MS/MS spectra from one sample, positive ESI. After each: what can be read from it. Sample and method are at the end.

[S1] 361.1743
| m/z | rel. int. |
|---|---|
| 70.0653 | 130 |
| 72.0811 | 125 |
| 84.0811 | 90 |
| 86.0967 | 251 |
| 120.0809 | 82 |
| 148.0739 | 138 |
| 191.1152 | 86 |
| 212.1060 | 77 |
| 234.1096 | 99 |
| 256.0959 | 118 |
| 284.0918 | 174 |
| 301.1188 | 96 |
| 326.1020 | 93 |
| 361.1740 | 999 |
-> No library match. Formula: undetermined. Small ions: 120.0809 C8H10N+, 86.0967 C5H12N+, 84.0811 C5H10N+, 72.0811 C4H10N+, 70.0653 C4H8N+. Often a marker: 120.0809 (phenylalanine immonium), 86.0967 (leucine or isoleucine immonium), 84.0811 (lysine or pipecolate immonium); isomers are possible. tR 2.7 min.

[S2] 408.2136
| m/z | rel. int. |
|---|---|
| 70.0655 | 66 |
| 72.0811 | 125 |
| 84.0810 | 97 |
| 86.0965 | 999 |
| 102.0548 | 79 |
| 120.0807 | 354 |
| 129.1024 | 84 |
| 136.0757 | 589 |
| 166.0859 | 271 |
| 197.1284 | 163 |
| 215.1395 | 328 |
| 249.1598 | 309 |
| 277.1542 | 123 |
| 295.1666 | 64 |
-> Ion C20H30N3O6+, likely [M+H]+ of C20H29N3O6; structure open. Confidence 0.98. tR 2.7 min.
Annotated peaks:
- 277.1542 = C15H21N2O3+
- 249.1598 = C14H21N2O2+
- 215.1395 = C10H19N2O3+
- 197.1284 = C10H17N2O2+
- 166.0859 = C9H12NO2+
- 136.0757 = C8H10NO+
- 129.1024 = C6H13N2O+
- 120.0807 = C8H10N+
- 102.0548 = C4H8NO2+
- 86.0965 = C5H12N+
- 84.0810 = C5H10N+
- 72.0811 = C4H10N+
- 70.0655 = C4H8N+
Candidates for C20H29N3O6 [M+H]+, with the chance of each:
- Glu-Leu-Phe, CC(C)CC(NC(=O)C(N)CCC(=O)O)C(=O)NC(Cc1ccccc1)C(=O)O (8%)
- Glu-Ile-Phe, CCC(C)C(NC(=O)C(N)CCC(=O)O)C(=O)NC(Cc1ccccc1)C(=O)O (3%)
- none of these (89%)

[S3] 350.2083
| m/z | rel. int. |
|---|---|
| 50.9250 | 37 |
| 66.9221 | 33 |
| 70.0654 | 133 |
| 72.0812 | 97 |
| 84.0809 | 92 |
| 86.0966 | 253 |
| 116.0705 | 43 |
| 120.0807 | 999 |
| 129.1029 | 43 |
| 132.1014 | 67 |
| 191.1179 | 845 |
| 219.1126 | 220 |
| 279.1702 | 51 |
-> [M+H]+ of C18H27N3O4; a weak lead is Ala-Phe-Ile, CCC(C)C(NC(=O)C(Cc1ccccc1)NC(=O)C(C)N)C(=O)O or something close to it. Confidence 0.51. tR 2.7 min.
Annotated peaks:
- 279.1702 = C15H23N2O3+ (C3H5NO lost)
- 219.1126 = C12H15N2O2+
- 191.1179 = C11H15N2O+
- 132.1014 = C6H14NO2+
- 129.1029 = C6H13N2O+
- 120.0807 = C8H10N+
- 116.0705 = C5H10NO2+
- 86.0966 = C5H12N+
- 84.0809 = C5H10N+
- 72.0812 = C4H10N+
- 70.0654 = C4H8N+
Candidates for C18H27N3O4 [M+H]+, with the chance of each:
- Ala-Phe-Leu, CC(C)CC(NC(=O)C(Cc1ccccc1)NC(=O)C(C)N)C(=O)O (16%)
- Ala-Phe-Ile, CCC(C)C(NC(=O)C(Cc1ccccc1)NC(=O)C(C)N)C(=O)O (12%)
- none of these (72%)

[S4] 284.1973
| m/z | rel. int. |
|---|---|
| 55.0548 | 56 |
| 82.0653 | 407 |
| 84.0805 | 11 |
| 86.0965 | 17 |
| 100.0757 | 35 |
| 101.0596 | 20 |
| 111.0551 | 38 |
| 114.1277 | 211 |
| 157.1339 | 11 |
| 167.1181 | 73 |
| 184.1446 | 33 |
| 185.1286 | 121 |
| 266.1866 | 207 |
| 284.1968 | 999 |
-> Ion formula probably C14H26N3O3+. Confidence 0.66. tR 2.7 min.
Annotated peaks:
- 284.1968 = C14H26N3O3+ (precursor)
- 266.1866 = C14H24N3O2+ (H2O lost)
- 185.1286 = C9H17N2O2+ (C5H9NO lost)
- 184.1446 = C9H18N3O+
- 167.1181 = C9H15N2O+
- 114.1277 = C7H16N+
- 111.0551 = C5H7N2O+
- 101.0596 = C5H9O2+
- 100.0757 = C5H10NO+
- 86.0965 = C5H12N+
- 82.0653 = C5H8N+
- 55.0548 = C4H7+

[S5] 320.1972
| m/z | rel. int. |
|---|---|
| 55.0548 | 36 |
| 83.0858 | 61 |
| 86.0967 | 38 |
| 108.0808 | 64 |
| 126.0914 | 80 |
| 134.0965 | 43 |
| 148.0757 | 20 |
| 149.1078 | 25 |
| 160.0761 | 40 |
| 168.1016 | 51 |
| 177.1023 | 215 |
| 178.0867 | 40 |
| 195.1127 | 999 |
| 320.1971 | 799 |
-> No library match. Tentative formulas, best first: C17H26N3O3+ 0.47. Small ions: 126.0914 C7H12NO+, 108.0808 C7H10N+, 83.0858 C6H11+. tR 2.8 min.

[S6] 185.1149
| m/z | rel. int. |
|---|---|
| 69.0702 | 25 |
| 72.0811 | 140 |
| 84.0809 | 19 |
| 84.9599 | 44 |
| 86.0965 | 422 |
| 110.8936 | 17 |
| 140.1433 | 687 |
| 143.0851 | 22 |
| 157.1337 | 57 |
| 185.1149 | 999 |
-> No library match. Formula: undetermined. tR 2.8 min.

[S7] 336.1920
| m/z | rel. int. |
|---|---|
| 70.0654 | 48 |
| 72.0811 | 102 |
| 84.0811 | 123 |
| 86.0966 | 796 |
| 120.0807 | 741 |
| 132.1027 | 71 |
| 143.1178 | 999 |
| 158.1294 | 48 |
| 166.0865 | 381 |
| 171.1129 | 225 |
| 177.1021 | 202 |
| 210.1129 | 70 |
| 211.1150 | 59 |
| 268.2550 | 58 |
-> [M+H]+ of C17H25N3O4; a weak lead is Gly-Leu-Phe, CC(C)CC(NC(=O)CN)C(=O)NC(Cc1ccccc1)C(=O)O or something close to it. Confidence 0.52. tR 2.8 min.
Annotated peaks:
- 210.1129 = C11H16NO3+
- 177.1021 = C10H13N2O+
- 171.1129 = C8H15N2O2+
- 166.0865 = C9H12NO2+
- 158.1294 = C7H16N3O+
- 143.1178 = C7H15N2O+
- 132.1027 = C6H14NO2+
- 120.0807 = C8H10N+
- 86.0966 = C5H12N+
- 84.0811 = C5H10N+
- 72.0811 = C4H10N+
- 70.0654 = C4H8N+
Candidates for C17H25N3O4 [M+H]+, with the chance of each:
- Gly-Leu-Phe, CC(C)CC(NC(=O)CN)C(=O)NC(Cc1ccccc1)C(=O)O (29%)
- Gly-Phe-Leu, CC(C)CC(NC(=O)C(Cc1ccccc1)NC(=O)CN)C(=O)O (5%)
- Gly-Phe-Ile, CCC(C)C(NC(=O)C(Cc1ccccc1)NC(=O)CN)C(=O)O (5%)
- Gly-Ile-Phe, CCC(C)C(NC(=O)CN)C(=O)NC(Cc1ccccc1)C(=O)O (5%)
- none of these (56%)

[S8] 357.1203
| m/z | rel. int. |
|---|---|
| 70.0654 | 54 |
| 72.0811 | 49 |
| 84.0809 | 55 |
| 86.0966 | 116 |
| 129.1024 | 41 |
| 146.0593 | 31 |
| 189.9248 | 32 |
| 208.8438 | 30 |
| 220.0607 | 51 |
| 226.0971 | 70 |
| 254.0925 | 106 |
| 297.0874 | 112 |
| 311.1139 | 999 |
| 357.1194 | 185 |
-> Ion formula probably C17H22KN2O4+. This ion alone may not settle the call. tR 2.8 min.

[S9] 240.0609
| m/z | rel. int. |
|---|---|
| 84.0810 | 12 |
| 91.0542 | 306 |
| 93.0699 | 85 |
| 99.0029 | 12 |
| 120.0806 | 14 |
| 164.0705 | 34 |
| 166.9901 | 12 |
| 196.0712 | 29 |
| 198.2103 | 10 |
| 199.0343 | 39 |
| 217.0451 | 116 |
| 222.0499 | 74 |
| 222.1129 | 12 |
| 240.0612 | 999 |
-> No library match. Formula: undetermined. Mass differences fit H2O to 222.0499. tR 2.8 min.

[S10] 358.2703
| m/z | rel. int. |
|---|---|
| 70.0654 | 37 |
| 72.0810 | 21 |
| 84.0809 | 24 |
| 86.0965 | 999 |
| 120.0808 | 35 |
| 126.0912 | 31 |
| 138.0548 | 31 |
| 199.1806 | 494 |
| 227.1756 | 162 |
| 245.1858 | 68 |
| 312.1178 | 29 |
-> Ion C18H36N3O4+, likely [M+H]+ of C18H35N3O4; structure open. Confidence 0.98. tR 2.8 min.
Annotated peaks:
- 245.1858 = C12H25N2O3+
- 227.1756 = C12H23N2O2+
- 199.1806 = C11H23N2O+
- 86.0965 = C5H12N+
Candidates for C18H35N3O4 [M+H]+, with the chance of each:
- Leu-leu-leu, CC(C)CC(N)C(=O)NC(CC(C)C)C(=O)NC(CC(C)C)C(=O)O (15%)
- Ile-Ile-Ile, CCC(C)C(N)C(=O)NC(C(=O)NC(C(=O)O)C(C)CC)C(C)CC (4%)
- none of these (81%)

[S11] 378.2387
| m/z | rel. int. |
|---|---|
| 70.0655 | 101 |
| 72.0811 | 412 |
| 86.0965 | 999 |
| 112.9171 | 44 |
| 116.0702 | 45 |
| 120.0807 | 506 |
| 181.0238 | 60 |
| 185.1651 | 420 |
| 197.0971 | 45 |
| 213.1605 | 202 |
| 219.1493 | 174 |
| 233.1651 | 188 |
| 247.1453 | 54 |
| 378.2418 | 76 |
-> [M+H]+ of C20H31N3O4; a weak lead is Val-Ile-Phe, CCC(C)C(NC(=O)C(N)C(C)C)C(=O)NC(Cc1ccccc1)C(=O)O or something close to it. Confidence 0.52. tR 2.8 min.
Annotated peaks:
- 378.2418 = C20H32N3O4+ (precursor)
- 233.1651 = C14H21N2O+
- 219.1493 = C13H19N2O+
- 213.1605 = C11H21N2O2+
- 185.1651 = C10H21N2O+
- 181.0238 = C7H5N2O4+
- 120.0807 = C8H10N+
- 116.0702 = C5H10NO2+
- 86.0965 = C5H12N+
- 72.0811 = C4H10N+
- 70.0655 = C4H8N+
Candidates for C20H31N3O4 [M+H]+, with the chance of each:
- Val-Leu-Phe, CC(C)CC(NC(=O)C(N)C(C)C)C(=O)NC(Cc1ccccc1)C(=O)O (19%)
- Val-Ile-Phe, CCC(C)C(NC(=O)C(N)C(C)C)C(=O)NC(Cc1ccccc1)C(=O)O (8%)
- none of these (73%)

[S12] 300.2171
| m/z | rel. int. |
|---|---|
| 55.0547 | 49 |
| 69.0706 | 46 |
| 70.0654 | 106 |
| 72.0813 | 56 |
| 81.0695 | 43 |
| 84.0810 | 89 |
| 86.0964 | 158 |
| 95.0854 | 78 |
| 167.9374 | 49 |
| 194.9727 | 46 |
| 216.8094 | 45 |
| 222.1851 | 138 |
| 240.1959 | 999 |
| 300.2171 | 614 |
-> Ion C16H30NO4+, likely [M+H]+ of C16H29NO4; structure open. Confidence 0.85. tR 2.8 min.
Annotated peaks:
- 300.2171 = C16H30NO4+ (precursor)
- 240.1959 = C14H26NO2+ (C2H4O2 lost)
- 222.1851 = C14H24NO+ (C2H6O3 lost)
- 95.0854 = C7H11+
- 86.0964 = C5H12N+
- 84.0810 = C5H10N+
- 81.0695 = C6H9+
- 72.0813 = C4H10N+
- 70.0654 = C4H8N+
- 69.0706 = C5H9+
- 55.0547 = C4H7+
Candidates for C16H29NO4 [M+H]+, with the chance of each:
- CC(=O)OC1CCC(CCCCCCCC(=O)O)NC1C (in silico) (14%)
- CCCCCC=CCCCNC(C(=O)O)C(C)OC(C)=O (10%)
- 10-methoxy-10-oxo-9-piperidin-1-yldecanoic acid, COC(=O)C(CCCCCCCC(=O)O)N1CCCCC1 (3%)
- none of these (73%)

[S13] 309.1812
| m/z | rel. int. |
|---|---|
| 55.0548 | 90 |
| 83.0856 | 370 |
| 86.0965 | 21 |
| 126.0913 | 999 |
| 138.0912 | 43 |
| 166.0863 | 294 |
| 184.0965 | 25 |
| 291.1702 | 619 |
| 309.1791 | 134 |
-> The ion is C16H25N2O4+. This scan alone may not settle the call. Confidence 0.92. tR 2.9 min.
Annotated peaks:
- 309.1791 = C16H25N2O4+ (precursor)
- 291.1702 = C16H23N2O3+ (H2O lost)
- 166.0863 = C9H12NO2+
- 138.0912 = C8H12NO+
- 126.0913 = C7H12NO+
- 83.0856 = C6H11+
- 55.0548 = C4H7+

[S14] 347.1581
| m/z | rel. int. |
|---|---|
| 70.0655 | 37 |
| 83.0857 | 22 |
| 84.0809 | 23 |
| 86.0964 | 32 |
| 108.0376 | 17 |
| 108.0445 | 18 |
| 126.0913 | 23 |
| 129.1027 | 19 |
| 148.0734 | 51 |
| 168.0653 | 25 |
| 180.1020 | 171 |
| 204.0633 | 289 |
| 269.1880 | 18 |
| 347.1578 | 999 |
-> Ion formula probably C16H24N2NaO5+. This ion alone may not settle the call. Confidence 0.74. tR 2.9 min.
Annotated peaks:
- 347.1578 = C16H24N2NaO5+ (precursor)
- 204.0633 = C9H11NNaO3+
- 180.1020 = C10H14NO2+
- 168.0653 = C8H10NO3+
- 148.0734 = C7H11NNaO+
- 129.1027 = C6H13N2O+
- 126.0913 = C7H12NO+
- 108.0445 = C6H6NO+
- 86.0964 = C5H12N+
- 84.0809 = C5H10N+
- 83.0857 = C6H11+
- 70.0655 = C4H8N+

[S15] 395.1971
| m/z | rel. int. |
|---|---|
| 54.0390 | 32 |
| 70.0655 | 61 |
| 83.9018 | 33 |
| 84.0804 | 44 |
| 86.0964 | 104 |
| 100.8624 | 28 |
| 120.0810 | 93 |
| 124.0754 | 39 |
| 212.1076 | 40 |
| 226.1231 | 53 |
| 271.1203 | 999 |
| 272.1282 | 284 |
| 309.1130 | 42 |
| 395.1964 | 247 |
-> Ion formula probably C23H27N2O4+. Confidence 0.81. tR 2.9 min.
Annotated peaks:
- 395.1964 = C23H27N2O4+ (precursor)
- 309.1130 = C19H17O4+ (C4H10N2 lost)
- 272.1282 = C16H18NO3+
- 271.1203 = C16H17NO3+•
- 226.1231 = C15H16NO+
- 120.0810 = C8H10N+
- 86.0964 = C5H12N+
- 84.0804 = C5H10N+
- 70.0655 = C4H8N+

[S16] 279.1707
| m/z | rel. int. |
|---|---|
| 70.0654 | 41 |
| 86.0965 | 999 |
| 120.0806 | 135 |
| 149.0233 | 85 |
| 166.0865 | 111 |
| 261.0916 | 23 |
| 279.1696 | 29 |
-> [M+H]+ of C15H22N2O3; a weak lead is H-Leu-Phe-OH, CC(C)CC(N)C(=O)NC(Cc1ccccc1)C(=O)O or something close to it. Likely class: Carboxylic acids and derivatives. Confidence 0.51. tR 2.9 min.
Annotated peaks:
- 279.1696 = C15H23N2O3+ (precursor)
- 166.0865 = C9H12NO2+
- 149.0233 = C8H5O3+
- 120.0806 = C8H10N+
- 86.0965 = C5H12N+
- 70.0654 = C4H8N+
Candidates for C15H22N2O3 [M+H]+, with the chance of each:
- H-Leu-Phe-OH, CC(C)CC(N)C(=O)NC(Cc1ccccc1)C(=O)O (51%)
- H-Ile-Phe, CCC(C)C(N)C(=O)NC(Cc1ccccc1)C(=O)O (6%)
- none of these (43%)

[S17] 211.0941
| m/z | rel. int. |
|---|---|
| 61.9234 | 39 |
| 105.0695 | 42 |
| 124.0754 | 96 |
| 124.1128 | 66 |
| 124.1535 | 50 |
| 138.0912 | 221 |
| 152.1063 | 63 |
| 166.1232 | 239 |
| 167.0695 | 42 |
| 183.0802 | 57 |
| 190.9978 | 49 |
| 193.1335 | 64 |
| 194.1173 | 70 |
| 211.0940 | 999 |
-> Ion formula probably C9H16NaO4+. This scan alone may not settle the call. tR 2.9 min.

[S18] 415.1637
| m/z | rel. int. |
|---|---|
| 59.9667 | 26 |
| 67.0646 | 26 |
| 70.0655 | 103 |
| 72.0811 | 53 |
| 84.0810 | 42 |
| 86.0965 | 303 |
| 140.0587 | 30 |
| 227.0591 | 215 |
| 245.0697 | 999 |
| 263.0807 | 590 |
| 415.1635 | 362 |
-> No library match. Tentative formulas, best first: C17H27N4O6S+ 0.14. Small ions: 86.0965 C5H12N+, 72.0811 C4H10N+, 70.0655 C4H8N+. Often a marker: 86.0965 (leucine or isoleucine immonium); isomers are possible. tR 3.0 min.

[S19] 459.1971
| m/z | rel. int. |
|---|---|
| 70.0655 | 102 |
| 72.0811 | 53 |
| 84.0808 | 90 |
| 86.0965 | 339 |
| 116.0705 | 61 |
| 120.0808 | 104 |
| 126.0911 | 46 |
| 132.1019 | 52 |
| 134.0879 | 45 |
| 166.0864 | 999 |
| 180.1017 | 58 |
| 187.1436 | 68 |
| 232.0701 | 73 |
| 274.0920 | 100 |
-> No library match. Tentative formulas, best first: C20H31N2O10+ 0.79. Under C20H31N2O10+: assigned ions: 274.0920 C11H16NO7+, 187.1436 C9H19N2O2+, 180.1017 C10H14NO2+, 166.0864 C9H12NO2+, 132.1019 C6H14NO2+, 126.0911 C7H12NO+, 120.0808 C8H10N+, 116.0705 C5H10NO2+, 86.0965 C5H12N+, 84.0808 C5H10N+, 72.0811 C4H10N+, 70.0655 C4H8N+. tR 3.0 min.

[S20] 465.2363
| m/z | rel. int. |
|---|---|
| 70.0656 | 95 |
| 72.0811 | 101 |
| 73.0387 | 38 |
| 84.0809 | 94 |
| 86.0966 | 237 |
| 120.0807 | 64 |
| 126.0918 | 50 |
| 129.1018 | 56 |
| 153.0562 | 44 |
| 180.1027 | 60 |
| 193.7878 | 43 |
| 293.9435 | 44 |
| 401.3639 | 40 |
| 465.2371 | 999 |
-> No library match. Formula: undetermined. Small ions: 126.0918 C7H12NO+, 120.0807 C8H10N+, 86.0966 C5H12N+, 84.0809 C5H10N+, 72.0811 C4H10N+, 70.0656 C4H8N+. Often a marker: 120.0807 (phenylalanine immonium), 86.0966 (leucine or isoleucine immonium), 84.0809 (lysine or pipecolate immonium); isomers are possible. tR 3.0 min.

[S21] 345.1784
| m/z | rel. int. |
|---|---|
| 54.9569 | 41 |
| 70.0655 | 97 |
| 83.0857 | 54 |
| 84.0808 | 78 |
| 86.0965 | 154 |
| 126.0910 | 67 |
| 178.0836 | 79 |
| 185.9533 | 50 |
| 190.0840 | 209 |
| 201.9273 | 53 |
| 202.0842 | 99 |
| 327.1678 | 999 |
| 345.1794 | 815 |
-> Ion formula probably C17H26N2NaO4+. This scan alone may not settle the call. Confidence 0.75. tR 3.0 min.
Annotated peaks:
- 345.1794 = C17H26N2NaO4+ (precursor)
- 327.1678 = C17H24N2NaO3+ (H2O lost)
- 202.0842 = C10H13NNaO2+
- 190.0840 = C9H13NNaO2+
- 178.0836 = C8H13NNaO2+
- 126.0910 = C7H12NO+
- 86.0965 = C5H12N+
- 84.0808 = C5H10N+
- 83.0857 = C6H11+
- 70.0655 = C4H8N+

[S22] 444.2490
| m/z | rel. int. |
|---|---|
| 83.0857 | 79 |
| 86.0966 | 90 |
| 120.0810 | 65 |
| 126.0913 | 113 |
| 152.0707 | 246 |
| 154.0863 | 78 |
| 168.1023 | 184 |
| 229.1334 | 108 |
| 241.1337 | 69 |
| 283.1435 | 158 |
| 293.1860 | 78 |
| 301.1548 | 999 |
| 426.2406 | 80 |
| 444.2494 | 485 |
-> Ion C24H34N3O5+, likely [M+H]+ of C24H33N3O5; structure open. Confidence 0.87. tR 3.0 min.
Annotated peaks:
- 444.2494 = C24H34N3O5+ (precursor)
- 301.1548 = C17H21N2O3+
- 293.1860 = C16H25N2O3+
- 283.1435 = C17H19N2O2+
- 241.1337 = C15H17N2O+
- 229.1334 = C14H17N2O+
- 168.1023 = C9H14NO2+
- 154.0863 = C8H12NO2+
- 152.0707 = C8H10NO2+
- 126.0913 = C7H12NO+
- 120.0810 = C8H10N+
- 86.0966 = C5H12N+
- 83.0857 = C6H11+

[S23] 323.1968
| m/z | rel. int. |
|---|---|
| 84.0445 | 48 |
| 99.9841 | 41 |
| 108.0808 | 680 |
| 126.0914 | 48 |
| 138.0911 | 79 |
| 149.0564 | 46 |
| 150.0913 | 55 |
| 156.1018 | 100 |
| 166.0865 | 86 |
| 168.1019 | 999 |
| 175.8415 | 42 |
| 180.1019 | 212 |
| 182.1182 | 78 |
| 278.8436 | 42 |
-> Ion formula probably C17H27N2O4+. Confidence 0.64. tR 3.0 min.
Annotated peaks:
- 182.1182 = C10H16NO2+
- 180.1019 = C10H14NO2+
- 168.1019 = C9H14NO2+
- 166.0865 = C9H12NO2+
- 156.1018 = C8H14NO2+
- 150.0913 = C9H12NO+
- 149.0564 = C4H9N2O4+
- 138.0911 = C8H12NO+
- 126.0914 = C7H12NO+
- 108.0808 = C7H10N+
- 84.0445 = C4H6NO+

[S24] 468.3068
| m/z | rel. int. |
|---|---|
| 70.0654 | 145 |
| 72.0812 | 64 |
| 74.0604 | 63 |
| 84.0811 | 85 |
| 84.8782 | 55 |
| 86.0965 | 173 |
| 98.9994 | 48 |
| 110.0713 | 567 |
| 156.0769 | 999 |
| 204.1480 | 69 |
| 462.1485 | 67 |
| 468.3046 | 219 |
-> Ion formula probably C24H42N3O6+. This scan alone may not settle the call. Confidence 0.70. tR 3.1 min.
Annotated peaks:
- 468.3046 = C24H42N3O6+ (precursor)
- 156.0769 = C6H10N3O2+
- 110.0713 = C5H8N3+
- 86.0965 = C5H12N+
- 84.0811 = C5H10N+
- 74.0604 = C3H8NO+
- 72.0812 = C4H10N+
- 70.0654 = C4H8N+

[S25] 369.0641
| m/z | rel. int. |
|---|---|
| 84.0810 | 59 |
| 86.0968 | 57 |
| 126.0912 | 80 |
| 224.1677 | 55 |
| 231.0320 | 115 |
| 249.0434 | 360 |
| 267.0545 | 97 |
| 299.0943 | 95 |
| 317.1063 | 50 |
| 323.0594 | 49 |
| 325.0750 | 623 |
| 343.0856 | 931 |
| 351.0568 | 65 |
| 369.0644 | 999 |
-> Reads as metal adduct ion. Confidence 0.73. tR 3.1 min.

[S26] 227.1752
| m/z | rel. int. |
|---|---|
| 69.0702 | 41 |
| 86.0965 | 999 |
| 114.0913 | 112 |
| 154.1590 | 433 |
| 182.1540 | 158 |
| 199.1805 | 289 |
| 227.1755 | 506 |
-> [M+H]+ of C12H22N2O2; a weak lead is Cyclo(L-leucyl-leucyl), CC(C)CC1NC(=O)C(CC(C)C)NC1=O or something close to it. Confidence 0.51. tR 3.1 min.
Annotated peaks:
- 227.1755 = C12H23N2O2+ (precursor)
- 199.1805 = C11H23N2O+ (CO lost)
- 182.1540 = C11H20NO+ (CH3NO lost)
- 154.1590 = C10H20N+ (C2H3NO2 lost)
- 114.0913 = C6H12NO+
- 86.0965 = C5H12N+
- 69.0702 = C5H9+
Candidates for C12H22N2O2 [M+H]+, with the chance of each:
- Cyclo(L-leucyl-leucyl), CC(C)CC1NC(=O)C(CC(C)C)NC1=O (51%)
- Cyclo-(Leu-Ile), CCC(C)C1N=C(O)C(CC(C)C)N=C1O (4%)
- none of these (45%)

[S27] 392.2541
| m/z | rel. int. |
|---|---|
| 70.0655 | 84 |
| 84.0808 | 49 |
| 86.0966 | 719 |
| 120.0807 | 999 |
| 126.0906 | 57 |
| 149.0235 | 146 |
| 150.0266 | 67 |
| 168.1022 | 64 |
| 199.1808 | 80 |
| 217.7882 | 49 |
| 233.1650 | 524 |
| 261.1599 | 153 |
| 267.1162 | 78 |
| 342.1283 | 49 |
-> [M+H]+ of C21H33N3O4; a weak lead is Leu-Phe-Ile, CCC(C)C(NC(=O)C(Cc1ccccc1)NC(=O)C(N)CC(C)C)C(=O)O or something close to it. Confidence 0.53. tR 3.1 min.
Annotated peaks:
- 261.1599 = C15H21N2O2+
- 233.1650 = C14H21N2O+
- 199.1808 = C11H23N2O+
- 168.1022 = C9H14NO2+
- 149.0235 = C8H5O3+
- 126.0906 = C7H12NO+
- 120.0807 = C8H10N+
- 86.0966 = C5H12N+
- 84.0808 = C5H10N+
- 70.0655 = C4H8N+
Candidates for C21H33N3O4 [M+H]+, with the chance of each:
- Ile-Phe-Ile, CCC(C)C(N)C(=O)NC(Cc1ccccc1)C(=O)NC(C(=O)O)C(C)CC (9%)
- Leu-Phe-Ile, CCC(C)C(NC(=O)C(Cc1ccccc1)NC(=O)C(N)CC(C)C)C(=O)O (7%)
- Leu-Phe-Leu, CC(C)CC(N)C(=O)NC(Cc1ccccc1)C(=O)NC(CC(C)C)C(=O)O (5%)
- Ile-Phe-Leu, CCC(C)C(N)C(=O)NC(Cc1ccccc1)C(=O)NC(CC(C)C)C(=O)O (3%)
- none of these (76%)

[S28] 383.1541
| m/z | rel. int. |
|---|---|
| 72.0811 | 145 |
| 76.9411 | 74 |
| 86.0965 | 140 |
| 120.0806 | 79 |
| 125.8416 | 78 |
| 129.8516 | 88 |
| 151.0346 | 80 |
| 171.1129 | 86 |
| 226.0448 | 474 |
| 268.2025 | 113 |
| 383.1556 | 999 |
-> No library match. Formula: undetermined. Small ions: 171.1129 C8H15N2O2+, 120.0806 C8H10N+, 86.0965 C5H12N+, 72.0811 C4H10N+. Often a marker: 120.0806 (phenylalanine immonium), 86.0965 (leucine or isoleucine immonium); isomers are possible. tR 3.1 min.

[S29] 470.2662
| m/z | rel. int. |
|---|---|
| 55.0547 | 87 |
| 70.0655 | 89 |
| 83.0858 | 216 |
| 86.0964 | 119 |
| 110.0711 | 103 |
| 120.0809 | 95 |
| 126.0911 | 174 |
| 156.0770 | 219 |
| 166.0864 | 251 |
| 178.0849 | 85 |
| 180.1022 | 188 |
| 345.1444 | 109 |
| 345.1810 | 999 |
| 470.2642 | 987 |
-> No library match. Formula: undetermined. Small ions: 156.0770 C6H10N3O2+, 126.0911 C7H12NO+, 120.0809 C8H10N+, 110.0711 C5H8N3+, 86.0964 C5H12N+, 83.0858 C6H11+, 70.0655 C4H8N+, 55.0547 C4H7+. tR 3.2 min.

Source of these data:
Source: Homo sapiens
Acquired on: Q Exactive
Sample: clinical group: rheumatoid arthritis; treatment: Rox diet; material: feces; time: 14 days after diet start
Study: Pilot Data - Human Rheumatoid arthritis
Keywords: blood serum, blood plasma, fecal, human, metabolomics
